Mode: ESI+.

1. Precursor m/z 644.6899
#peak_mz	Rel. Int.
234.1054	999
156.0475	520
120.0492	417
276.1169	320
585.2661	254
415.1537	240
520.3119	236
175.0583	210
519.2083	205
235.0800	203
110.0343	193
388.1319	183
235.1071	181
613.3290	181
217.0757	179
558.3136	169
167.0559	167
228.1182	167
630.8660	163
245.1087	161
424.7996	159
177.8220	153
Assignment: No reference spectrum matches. No confident formula. Fragments with one fitting formula: 110.0343 C4H4N3O+. Retention 4.0 min.

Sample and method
Organism or sample type: Homo sapiens
MS platform: maXis
This injection: material: sputum; method: C18 reversed-phase, positive ESI, maXis qTOF
Data set: Cross Sectional CF Sputum Samples
